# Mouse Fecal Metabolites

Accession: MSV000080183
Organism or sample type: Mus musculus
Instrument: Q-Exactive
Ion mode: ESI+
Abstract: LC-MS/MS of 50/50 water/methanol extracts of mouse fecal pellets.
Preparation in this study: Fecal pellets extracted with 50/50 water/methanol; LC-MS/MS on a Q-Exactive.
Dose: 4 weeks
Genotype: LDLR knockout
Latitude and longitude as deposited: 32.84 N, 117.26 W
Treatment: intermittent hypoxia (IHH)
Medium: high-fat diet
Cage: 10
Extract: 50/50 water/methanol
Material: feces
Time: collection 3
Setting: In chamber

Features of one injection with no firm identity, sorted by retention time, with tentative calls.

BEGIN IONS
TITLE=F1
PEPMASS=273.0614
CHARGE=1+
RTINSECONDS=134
273.0612 100 C12H9N4O4+ precursor
202.0612 25 C10H8N3O2+ (C2HNO2 lost)
246.0505 20 C11H8N3O4+ (HCN lost)
248.0664 5
86.0964 4
203.0647 3
247.0538 3
228.0398 2 C11H6N3O3+ (CH3NO lost)
186.1057 2
230.0549 1 C11H8N3O3+ (HNCO lost)
END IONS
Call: C12H9N4O4+; most likely C12H8N4O4 as [M+H]+. No structure assigned. Class: Pteridines and derivatives.
Candidates for C12H8N4O4 [M+H]+, with the chance of each: 5-methyl-[1,3]benzodioxolo[5,6-g]pteridine-7,9-dione, Cn1c2nc(=O)[nH]c(=O)c-2nc2cc3c(cc21)OCO3 11%; 7-methyl-2,4-dioxo-1H-benzo[g]pteridine-8-carboxylic acid, Cc1cc2nc3c(=O)[nH]c(=O)[nH]c3nc2cc1C(=O)O 8%; 8-methyl-2,4-dioxo-1H-benzo[g]pteridine-7-carboxylic acid, Cc1cc2nc3[nH]c(=O)[nH]c(=O)c3nc2cc1C(=O)O 7%; something else 74%

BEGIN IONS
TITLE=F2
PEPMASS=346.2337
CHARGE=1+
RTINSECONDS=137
187.1443 100 C9H19N2O2+
86.0964 28 C5H12N+
215.1389 20 C10H19N2O3+
101.0710 14 C4H9N2O+
188.1476 12
74.0602 7 C3H8NO+
143.1198 6
142.1227 5 C8H16NO+
70.0654 4 C4H8N+
72.0809 4
END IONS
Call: Tentatively Thr-Leu-Ile, CCC(C)C(NC(=O)C(CC(C)C)NC(=O)C(N)C(C)O)C(=O)O or a related isomer (C16H31N3O5, [M+H]+).
Candidates for C16H31N3O5 [M+H]+, with the chance of each: Thr-Ile-Ile, CCC(C)C(NC(=O)C(NC(=O)C(N)C(C)O)C(C)CC)C(=O)O 13%; Thr-Ile-Leu, CCC(C)C(NC(=O)C(N)C(C)O)C(=O)NC(CC(C)C)C(=O)O 7%; Thr-Leu-Ile, CCC(C)C(NC(=O)C(CC(C)C)NC(=O)C(N)C(C)O)C(=O)O 5%; something else 75%

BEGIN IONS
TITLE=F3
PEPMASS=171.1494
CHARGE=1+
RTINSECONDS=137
171.1492 100 C9H19N2O+ precursor
89.0709 85 C3H9N2O+ (C6H10 lost)
72.0446 57 C3H6NO+ (C6H13N lost)
150.0141 46
148.9771 40
122.0208 25
130.9666 18
83.0856 17 C6H11+ (C3H8N2O lost)
109.1013 13 C8H13+ (CH6N2O lost)
86.0965 12 C5H12N+ (C4H7NO lost)
END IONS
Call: [M+H]+ of C9H18N2O; best candidate, uncertain: 3-Cyclohexyl-1,1-dimethylurea, CN(C)C(=O)NC1CCCCC1.
Candidates for C9H18N2O [M+H]+, with the chance of each: 3-Cyclohexyl-1,1-dimethylurea, CN(C)C(=O)NC1CCCCC1 61%; something else 39%

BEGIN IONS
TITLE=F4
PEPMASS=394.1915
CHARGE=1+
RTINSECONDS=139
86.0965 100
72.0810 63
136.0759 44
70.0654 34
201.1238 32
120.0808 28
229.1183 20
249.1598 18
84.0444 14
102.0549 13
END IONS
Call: Low-mass fragments fit 120.0808 C8H10N+, 102.0549 C4H8NO2+, 86.0965 C5H12N+, 84.0444 C4H6NO+, 72.0810 C4H10N+, 70.0654 C4H8N+. Possible markers: 120.0808 (phenylalanine immonium), 86.0965 (leucine or isoleucine immonium), 70.0654 (proline immonium).

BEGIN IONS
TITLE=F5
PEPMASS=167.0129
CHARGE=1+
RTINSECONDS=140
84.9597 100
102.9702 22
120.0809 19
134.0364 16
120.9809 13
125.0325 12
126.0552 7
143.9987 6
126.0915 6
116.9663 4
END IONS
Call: Probably not a sample metabolite as such: calcium adduct ion, CaC5H7N2O2+. A better scan would help confirm this.

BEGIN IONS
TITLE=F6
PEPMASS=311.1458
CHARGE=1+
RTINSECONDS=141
311.1452 100 C12H19N6O4+ precursor
86.0965 23 C5H12N+
120.0810 20 C8H10N+
70.0654 18 C4H8N+
72.0817 8 C4H10N+
84.0817 8 C5H10N+
110.0725 7
136.0774 7
147.0823 6
126.0237 5
END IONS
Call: [2M+H]+ of C6H9N3O2; best candidate, uncertain: histidine, NC(Cc1c[nH]cn1)C(=O)O. Another ion of the same compound would help confirm this.

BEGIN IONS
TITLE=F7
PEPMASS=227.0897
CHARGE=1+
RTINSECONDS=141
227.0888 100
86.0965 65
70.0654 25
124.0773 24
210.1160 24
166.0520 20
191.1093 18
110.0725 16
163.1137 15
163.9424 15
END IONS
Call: Low-mass fragments fit 70.0654 C4H8N+. Possible markers: 70.0654 (proline immonium).

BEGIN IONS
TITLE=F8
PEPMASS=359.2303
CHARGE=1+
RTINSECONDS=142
86.0965 100 C5H12N+
70.0654 22 C4H8N+
201.1239 22 C9H17N2O3+
200.1397 21 C9H18N3O2+
229.1181 16 C10H17N2O4+
183.1130 14 C9H15N2O2+
247.1283 10 C10H19N2O5+
72.0810 9 C4H10N+
217.1346 9 C13H17N2O+
120.0809 9 C8H10N+
END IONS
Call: Tentatively Asn-Leu-Ile, CCC(C)C(NC(=O)C(CC(C)C)NC(=O)C(N)CC(N)=O)C(=O)O or a related isomer (C16H30N4O5, [M+H]+). Class: Polypeptides.

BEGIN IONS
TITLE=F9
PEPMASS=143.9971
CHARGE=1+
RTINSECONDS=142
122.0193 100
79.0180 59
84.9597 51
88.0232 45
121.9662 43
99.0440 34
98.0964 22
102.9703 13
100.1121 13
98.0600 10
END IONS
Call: Likely inorganic or metal-containing ion. A better scan would help confirm this.

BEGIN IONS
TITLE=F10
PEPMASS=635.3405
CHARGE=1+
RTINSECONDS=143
70.0654 100 C4H8N+
314.1701 81 C14H24N3O5+
217.1183 48
86.0965 31 C5H12N+
315.1731 12
296.1596 7 C14H22N3O4+
126.0551 7 C6H8NO2+
211.1443 5 C11H19N2O2+
183.1494 5 C10H19N2O+
218.1216 5
END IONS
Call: C30H47N6O9+; most likely C30H46N6O9 as [M+H]+. No structure assigned.
Candidates for C30H46N6O9 [M+H]+, with the chance of each: CC(C)CC(NC(=O)C1CCCN1C(=O)C1CCC(=O)N1)C(=O)N1CCCC1C(=O)N1CCCC1C(=O)NC(C(=O)O)C(C)O (in silico) 12%; something else 88%

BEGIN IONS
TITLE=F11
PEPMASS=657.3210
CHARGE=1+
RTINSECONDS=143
657.3216 100 C30H46N6NaO9+ precursor
70.0654 73 C4H8N+
86.0965 43 C5H12N+
556.2857 30
459.2225 20
72.0810 18 C4H10N+
595.3326 15
120.0824 13
557.2874 12
230.1174 10 C14H16NO2+
END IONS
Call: C30H46N6NaO9+; most likely C30H46N6O9 as [M+Na]+. No structure assigned. Another ion of the same compound would help confirm this.

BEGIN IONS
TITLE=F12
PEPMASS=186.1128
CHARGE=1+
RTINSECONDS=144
126.0915 100 C7H12NO+ (C2H4O2 lost)
186.1126 46 C9H16NO3+ precursor
126.0551 45 C6H8NO2+ (C3H8O lost)
88.0216 37
140.1072 32 C8H14NO+ (CH2O2 lost)
84.0445 28 C4H6NO+
163.9402 28
55.9349 27
181.9509 22
86.0965 21 C5H12N+
END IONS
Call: C9H16NO3+; most likely C9H15NO3 as [M+H]+. No structure assigned.

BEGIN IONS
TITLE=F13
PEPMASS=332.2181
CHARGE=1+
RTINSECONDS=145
173.1286 100 C8H17N2O2+
86.0965 53 C5H12N+
201.1238 26 C9H17N2O3+
174.1321 10
87.0553 9 C3H7N2O+
132.1021 8 C6H14NO2+
60.0448 7 C2H6NO+
219.1377 6 C14H19O2+
70.0655 5 C4H8N+
269.1893 4
END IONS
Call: Tentatively Ser-Ile-Leu, CCC(C)C(NC(=O)C(N)CO)C(=O)NC(CC(C)C)C(=O)O or a related isomer (C15H29N3O5, [M+H]+). Class: Carboxylic acids and derivatives.

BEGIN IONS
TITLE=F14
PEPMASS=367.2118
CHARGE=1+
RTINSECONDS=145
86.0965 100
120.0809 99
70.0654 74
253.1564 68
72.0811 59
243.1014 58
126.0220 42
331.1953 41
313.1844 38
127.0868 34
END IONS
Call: Low-mass fragments fit 120.0809 C8H10N+, 86.0965 C5H12N+, 72.0811 C4H10N+, 70.0654 C4H8N+. Possible markers: 120.0809 (phenylalanine immonium), 86.0965 (leucine or isoleucine immonium), 70.0654 (proline immonium).

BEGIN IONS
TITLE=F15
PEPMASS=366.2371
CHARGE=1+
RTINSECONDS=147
366.2361 100 C17H33N3NaO4+ precursor
253.1521 35 C11H22N2NaO3+
86.0965 26 C5H12N+
331.1896 24
72.0810 23 C4H10N+
313.1798 17
70.0654 17 C4H8N+
154.0861 15 C8H12NO2+
120.0809 13 C8H10N+
349.2003 12
END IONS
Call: C17H33N3NaO4+; most likely C17H33N3O4 as [M+Na]+. No structure assigned.

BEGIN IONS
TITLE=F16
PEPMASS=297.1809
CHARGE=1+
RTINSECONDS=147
139.0504 100 C6H7N2O2+
297.1807 57 C15H25N2O4+ precursor
86.0965 22 C5H12N+
121.0398 10 C6H5N2O+
140.0542 8
110.0713 7
81.0700 6 C6H9+
70.0654 5 C4H8N+
71.0857 5 C5H11+
141.1275 4 C9H17O+
END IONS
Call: Tentative composition C15H25N2O4+. Another ion of the same compound would help confirm this.

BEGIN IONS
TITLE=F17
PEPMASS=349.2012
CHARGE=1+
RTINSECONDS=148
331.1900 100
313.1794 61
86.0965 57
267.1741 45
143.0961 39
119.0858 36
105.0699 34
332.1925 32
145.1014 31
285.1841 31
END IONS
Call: Neutral losses: H2O to 331.1900, 2 H2O to 313.1794, CH2O2 + H2O to 285.1841. Low-mass fragments fit 145.1014 C11H13+, 119.0858 C9H11+, 105.0699 C8H9+, 86.0965 C5H12N+. Possible markers: 86.0965 (leucine or isoleucine immonium).

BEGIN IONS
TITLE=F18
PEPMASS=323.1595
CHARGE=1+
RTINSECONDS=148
164.0705 100 C9H10NO2+
182.0813 85 C9H12NO3+
124.0758 19 C7H10NO+
136.0758 9 C8H10NO+
165.0741 8
183.0847 7
86.0964 4
126.0914 2
125.0794 2
138.0916 1
END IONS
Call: Tentative composition C16H23N2O5+.

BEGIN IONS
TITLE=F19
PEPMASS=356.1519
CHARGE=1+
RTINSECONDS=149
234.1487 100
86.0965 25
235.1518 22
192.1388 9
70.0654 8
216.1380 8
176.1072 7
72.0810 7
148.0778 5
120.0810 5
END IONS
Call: Candidate ion formulas, none certain: C17H26NO5S+ (score 0.32, explains 90%). Low-mass fragments fit 120.0810 C8H10N+, 86.0965 C5H12N+, 72.0810 C4H10N+, 70.0654 C4H8N+. Possible markers: 86.0965 (leucine or isoleucine immonium).

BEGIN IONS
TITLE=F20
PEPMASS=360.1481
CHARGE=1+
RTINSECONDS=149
86.0965 100 C5H12N+
217.1256 86 C11H21O2S+
273.1227 53 C12H19NO6+•
70.0654 52 C4H8N+
189.1272 48 C13H17O+
201.1238 41
120.0810 32 C8H10N+
342.1375 31 C16H24NO5S+ (H2O lost)
126.0220 30 C2H8NO3S+
72.0810 30 C4H10N+
END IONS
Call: C16H26NO6S+; most likely C16H25NO6S as [M+H]+. No structure assigned.

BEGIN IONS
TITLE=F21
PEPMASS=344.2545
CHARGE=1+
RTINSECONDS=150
86.0964 100 C5H12N+
185.1650 76 C10H21N2O+
72.0810 51 C4H10N+
213.1598 32 C11H21N2O2+
186.1685 10
245.1855 7 C12H25N2O3+ (C5H9NO lost)
87.0997 6
204.0630 5
214.1632 5
231.1701 4 C11H23N2O3+
END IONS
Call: Tentatively Val-Leu-Ile, CCC(C)C(NC(=O)C(CC(C)C)NC(=O)C(N)C(C)C)C(=O)O or a related isomer (C17H33N3O4, [M+H]+). Class: Polypeptides.
Candidates for C17H33N3O4 [M+H]+, with the chance of each: Val-Ile-Ile, CCC(C)C(NC(=O)C(NC(=O)C(N)C(C)C)C(C)CC)C(=O)O 6%; Val-Ile-Leu, CCC(C)C(NC(=O)C(N)C(C)C)C(=O)NC(CC(C)C)C(=O)O 4%; Val-Leu-Ile, CCC(C)C(NC(=O)C(CC(C)C)NC(=O)C(N)C(C)C)C(=O)O 3%; something else 87%

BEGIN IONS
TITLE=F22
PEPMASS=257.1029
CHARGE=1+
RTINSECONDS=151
257.1032 100 C13H13N4O2+ precursor
186.1028 36 C11H12N3+ (C2HNO2 lost)
214.0977 21 C12H12N3O+ (HNCO lost)
187.1064 5
86.0974 4
215.1013 4
70.0661 2 C4H8N+
120.0822 2
72.0816 1
110.0722 1 C5H8N3+
END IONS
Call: [M+H]+ of C13H12N4O2, probably Lumiflavin, Cc1cc2nc3c(O)nc(=O)nc-3n(C)c2cc1C.
Candidates for C13H12N4O2 [M+H]+, with the chance of each: Lumiflavin, Cc1cc2nc3c(O)nc(=O)nc-3n(C)c2cc1C 80%; something else 20%

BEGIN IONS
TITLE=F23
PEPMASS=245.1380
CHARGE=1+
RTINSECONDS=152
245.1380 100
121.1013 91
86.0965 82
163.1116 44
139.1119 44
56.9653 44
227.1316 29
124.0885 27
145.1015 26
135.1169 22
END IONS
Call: Low-mass fragments fit 145.1015 C11H13+, 135.1169 C10H15+, 121.1013 C9H13+, 86.0965 C5H12N+. Possible markers: 86.0965 (leucine or isoleucine immonium).

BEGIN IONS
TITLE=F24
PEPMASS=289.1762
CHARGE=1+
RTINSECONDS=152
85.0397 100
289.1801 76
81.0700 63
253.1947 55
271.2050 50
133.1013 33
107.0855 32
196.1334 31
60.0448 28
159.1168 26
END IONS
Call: Low-mass fragments fit 133.1013 C10H13+, 107.0855 C8H11+, 85.0397 C3H5N2O+, 81.0700 C6H9+, 60.0448 C2H6NO+.

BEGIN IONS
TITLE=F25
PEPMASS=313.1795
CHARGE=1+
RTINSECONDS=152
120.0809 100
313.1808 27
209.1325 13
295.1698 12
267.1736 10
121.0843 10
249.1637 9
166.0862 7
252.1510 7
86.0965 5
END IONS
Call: Neutral losses: H2O to 295.1698. Low-mass fragments fit 120.0809 C8H10N+, 86.0965 C5H12N+. Possible markers: 120.0809 (phenylalanine immonium).

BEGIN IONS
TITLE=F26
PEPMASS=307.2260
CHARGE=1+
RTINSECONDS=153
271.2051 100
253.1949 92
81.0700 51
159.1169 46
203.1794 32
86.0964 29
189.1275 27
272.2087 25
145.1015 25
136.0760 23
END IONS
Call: Neutral losses: 2 H2O to 271.2051, 3 H2O to 253.1949. Low-mass fragments fit 159.1169 C12H15+, 145.1015 C11H13+, 86.0964 C5H12N+, 81.0700 C6H9+. Possible markers: 86.0964 (leucine or isoleucine immonium).

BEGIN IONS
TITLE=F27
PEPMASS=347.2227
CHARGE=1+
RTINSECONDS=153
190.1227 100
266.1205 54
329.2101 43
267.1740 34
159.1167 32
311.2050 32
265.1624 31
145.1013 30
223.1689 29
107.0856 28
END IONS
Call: Low-mass fragments fit 159.1167 C12H15+, 145.1013 C11H13+, 107.0856 C8H11+.

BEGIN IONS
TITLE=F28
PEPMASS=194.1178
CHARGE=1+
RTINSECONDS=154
194.1178 100 C11H16NO2+ precursor
135.0442 58 C8H7O2+ (C3H9N lost)
149.0962 21 C10H13O+ (CH3NO lost)
58.0656 15 C3H8N+
70.0654 10 C4H8N+
172.1100 10
121.1014 9 C9H13+ (C2H3NO2 lost)
93.0708 8 C7H9+
131.0872 7
136.0496 7
END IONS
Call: C11H16NO2+; most likely C11H15NO2 as [M+H]+. No structure assigned.

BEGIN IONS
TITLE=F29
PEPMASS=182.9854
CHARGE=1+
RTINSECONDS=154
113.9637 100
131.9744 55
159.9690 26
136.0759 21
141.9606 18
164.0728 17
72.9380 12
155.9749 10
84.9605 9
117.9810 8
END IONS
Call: Likely inorganic or metal-containing ion.

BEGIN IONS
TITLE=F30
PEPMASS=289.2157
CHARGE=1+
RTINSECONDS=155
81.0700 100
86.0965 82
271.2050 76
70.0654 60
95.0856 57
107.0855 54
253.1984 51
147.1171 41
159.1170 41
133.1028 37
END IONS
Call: Neutral losses: H2O to 271.2050. Low-mass fragments fit 159.1170 C12H15+, 147.1171 C11H15+, 107.0855 C8H11+, 95.0856 C7H11+, 86.0965 C5H12N+, 81.0700 C6H9+, 70.0654 C4H8N+. Possible markers: 86.0965 (leucine or isoleucine immonium), 70.0654 (proline immonium).
